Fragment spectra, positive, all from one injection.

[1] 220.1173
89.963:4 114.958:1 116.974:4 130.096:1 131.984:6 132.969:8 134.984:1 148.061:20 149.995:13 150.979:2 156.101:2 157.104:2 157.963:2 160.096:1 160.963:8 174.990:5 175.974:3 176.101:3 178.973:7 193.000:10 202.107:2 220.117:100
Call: Low-mass fragments fit 148.061 C5H10NO4+. Formula: undetermined. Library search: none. Energy setting: 10.

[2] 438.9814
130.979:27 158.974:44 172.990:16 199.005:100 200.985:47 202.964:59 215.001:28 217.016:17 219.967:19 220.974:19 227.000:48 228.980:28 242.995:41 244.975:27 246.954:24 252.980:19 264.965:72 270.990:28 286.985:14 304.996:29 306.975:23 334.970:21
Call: Reads as inorganic or metal-containing ion. Confidence 0.80. Energy setting: 25.

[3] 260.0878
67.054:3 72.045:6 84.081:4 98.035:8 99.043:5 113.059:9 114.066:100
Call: Ion formula C9H14N3O6+; adduct and structure open. A better scan would help confirm this. Confidence 0.93. Energy setting: 60.
Assigned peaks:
  114.066 C4H8N3O+
  98.035 C3H4N3O+
  84.081 C5H10N+
  72.045 C3H6NO+

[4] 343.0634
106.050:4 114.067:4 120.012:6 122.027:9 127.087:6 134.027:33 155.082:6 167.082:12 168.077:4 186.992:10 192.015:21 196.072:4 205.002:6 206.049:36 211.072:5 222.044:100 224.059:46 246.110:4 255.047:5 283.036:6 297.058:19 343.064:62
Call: Precursor loses CH2O2 to 297.058. Low-mass fragments fit 127.087 C6H11N2O+. Candidate ion formulas, none certain: C10H19N2O7S2+ 0.26. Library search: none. Energy setting: 20.

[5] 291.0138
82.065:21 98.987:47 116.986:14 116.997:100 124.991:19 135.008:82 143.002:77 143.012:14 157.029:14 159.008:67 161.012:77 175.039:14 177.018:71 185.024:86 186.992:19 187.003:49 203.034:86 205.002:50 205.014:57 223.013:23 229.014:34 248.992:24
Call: Tentative composition C13H7O8+. Confidence 0.72. Energy setting: 20.
Assigned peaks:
  203.034 C11H7O4+ loss of C2O4
  177.018 C9H5O4+
  175.039 C10H7O3+

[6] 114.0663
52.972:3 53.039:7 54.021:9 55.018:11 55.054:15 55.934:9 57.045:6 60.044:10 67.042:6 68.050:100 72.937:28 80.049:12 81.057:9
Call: Likely formula C4H7N3O ([M+H]+, ion C4H8N3O+). Energy setting: 80.

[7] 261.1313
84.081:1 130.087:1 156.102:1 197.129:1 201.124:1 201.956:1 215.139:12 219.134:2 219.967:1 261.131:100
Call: Low-mass fragments fit 156.102 C8H14NO2+, 130.087 C6H12NO2+, 84.081 C5H10N+. Formula: undetermined. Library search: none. Energy setting: 20.

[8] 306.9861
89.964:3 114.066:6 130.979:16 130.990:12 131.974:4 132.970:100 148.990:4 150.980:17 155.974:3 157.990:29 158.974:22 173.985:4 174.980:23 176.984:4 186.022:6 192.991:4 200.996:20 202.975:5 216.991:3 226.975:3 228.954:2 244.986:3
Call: Formula: undetermined. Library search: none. Energy setting: 30.

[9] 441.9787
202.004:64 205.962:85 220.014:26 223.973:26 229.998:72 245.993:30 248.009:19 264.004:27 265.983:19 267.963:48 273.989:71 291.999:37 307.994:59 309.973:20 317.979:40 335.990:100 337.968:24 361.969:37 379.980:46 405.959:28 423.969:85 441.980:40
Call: Precursor loses H2O to 423.969, 2 H2O to 405.959. Formula: undetermined. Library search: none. Energy setting: 20.

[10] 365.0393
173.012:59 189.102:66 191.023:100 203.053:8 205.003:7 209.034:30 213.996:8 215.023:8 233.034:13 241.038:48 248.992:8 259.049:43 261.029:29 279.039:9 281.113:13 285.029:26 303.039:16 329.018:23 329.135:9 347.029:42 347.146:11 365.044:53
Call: Precursor loses H2O to 347.029, 2 H2O to 329.018. Formula: undetermined. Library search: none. Energy setting: 20.

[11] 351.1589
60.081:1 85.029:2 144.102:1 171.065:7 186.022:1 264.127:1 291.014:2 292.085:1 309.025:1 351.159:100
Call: Low-mass fragments fit 171.065 C8H11O4+, 144.102 C7H14NO2+, 85.029 C4H5O2+, 60.081 C3H10N+. Possible markers: 85.029 (the acylcarnitine marker). Formula: undetermined. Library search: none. Energy setting: 15.

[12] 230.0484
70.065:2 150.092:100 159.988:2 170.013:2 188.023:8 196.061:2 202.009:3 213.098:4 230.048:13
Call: Tentative composition C9H12NO4S+. Confidence 0.55. Energy setting: 20.
Assigned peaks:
  230.048 C9H12NO4S+ precursor
  150.092 C9H12NO+ loss of SO3

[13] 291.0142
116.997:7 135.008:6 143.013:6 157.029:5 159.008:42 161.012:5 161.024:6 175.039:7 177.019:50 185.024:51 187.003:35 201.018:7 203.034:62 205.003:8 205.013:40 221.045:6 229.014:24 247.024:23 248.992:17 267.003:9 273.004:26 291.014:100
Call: Tentative composition C13H7O8+. Confidence 0.72. Energy setting: 10.
Assigned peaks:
  291.014 C13H7O8+ precursor
  247.024 C12H7O6+ loss of CO2
  203.034 C11H7O4+ loss of C2O4
  177.019 C9H5O4+
  175.039 C10H7O3+
  161.024 C9H5O3+

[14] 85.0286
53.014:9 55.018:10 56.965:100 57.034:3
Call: Likely formula C4H4O2 ([M+H]+, ion C4H5O2+). Much of the strong signal is not assigned to this ion. Energy setting: 80.

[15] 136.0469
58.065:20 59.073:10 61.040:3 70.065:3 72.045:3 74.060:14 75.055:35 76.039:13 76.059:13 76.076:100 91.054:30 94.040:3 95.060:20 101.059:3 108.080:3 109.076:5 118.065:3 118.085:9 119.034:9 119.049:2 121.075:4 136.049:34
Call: Low-mass fragments fit 76.039 C2H6NO2+, 75.055 C2H7N2O+. Formula: undetermined. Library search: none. Energy setting: 15.

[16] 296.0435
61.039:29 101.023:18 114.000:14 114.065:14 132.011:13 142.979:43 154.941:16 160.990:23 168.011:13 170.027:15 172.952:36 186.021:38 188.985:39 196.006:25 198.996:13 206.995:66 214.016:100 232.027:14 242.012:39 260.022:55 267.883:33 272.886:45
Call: Likely formula C9H13NO8S ([M+H]+, ion C9H14NO8S+). Confidence 0.79. Energy setting: 30.
Assigned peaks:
  260.022 C9H10NO6S+ loss of 2 H2O
  242.012 C9H8NO5S+ loss of 3 H2O
  232.027 C8H10NO5S+ loss of CH2O2 + H2O
  214.016 C8H8NO4S+ loss of CH6O4
  206.995 C6H7O6S+ loss of C3H7NO2
  196.006 C8H6NO3S+
  188.985 C6H5O5S+
  186.021 C7H8NO3S+
  170.027 C7H8NO2S+
  168.011 C7H6NO2S+
  160.990 C5H5O4S+
  142.979 C5H3O3S+
  132.011 C4H6NO2S+
  114.000 C4H4NOS+
  101.023 C4H5O3+
Structure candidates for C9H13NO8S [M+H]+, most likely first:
  NC(CSC(C(=O)O)C(CC(=O)O)C(=O)O)C(=O)O (in silico) (0.21)
  not listed (0.79)

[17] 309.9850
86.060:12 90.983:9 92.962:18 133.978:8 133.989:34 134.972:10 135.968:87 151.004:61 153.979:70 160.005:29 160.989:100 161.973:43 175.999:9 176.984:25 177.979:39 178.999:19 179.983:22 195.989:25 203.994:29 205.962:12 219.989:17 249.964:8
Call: Low-mass fragments fit 86.060 C4H8NO+. Formula: undetermined. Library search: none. Energy setting: 30.

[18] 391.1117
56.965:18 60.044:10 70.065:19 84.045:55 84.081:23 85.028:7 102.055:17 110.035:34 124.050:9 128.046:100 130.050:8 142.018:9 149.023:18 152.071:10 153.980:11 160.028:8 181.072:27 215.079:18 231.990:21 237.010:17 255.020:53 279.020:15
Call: Tentative composition C16H20N2NaO8+. Another ion of the same compound would help confirm this. Energy setting: 60.

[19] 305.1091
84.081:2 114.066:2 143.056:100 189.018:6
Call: Tentatively Vicine, Nc1nc(N)c(OC2OC(CO)C(O)C(O)C2O)c(=O)[nH]1 or a related isomer (C10H16N4O7, [M+H]+). Confidence 0.67. Energy setting: 25.
Assigned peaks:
  143.056 C4H7N4O2+
Structure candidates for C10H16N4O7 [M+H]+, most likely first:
  Vicine, Nc1nc(N)c(OC2OC(CO)C(O)C(O)C2O)c(=O)[nH]1 (0.44)
  not listed (0.56)

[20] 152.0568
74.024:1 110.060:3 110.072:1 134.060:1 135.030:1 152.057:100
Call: Tentative composition C5H6N5O+. Energy setting: 15.

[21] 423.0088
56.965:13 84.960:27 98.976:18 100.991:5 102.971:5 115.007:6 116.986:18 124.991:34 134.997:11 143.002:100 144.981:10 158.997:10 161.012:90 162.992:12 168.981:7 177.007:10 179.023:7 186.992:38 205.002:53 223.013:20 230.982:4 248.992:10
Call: Reads as metal adduct ion. Confidence 0.62. Energy setting: 40.

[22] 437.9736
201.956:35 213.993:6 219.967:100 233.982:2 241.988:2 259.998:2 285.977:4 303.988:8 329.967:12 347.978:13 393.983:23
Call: Reads as inorganic or metal-containing ion. Confidence 0.80. Energy setting: 20.

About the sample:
Source given for the study: Homo sapiens
Title: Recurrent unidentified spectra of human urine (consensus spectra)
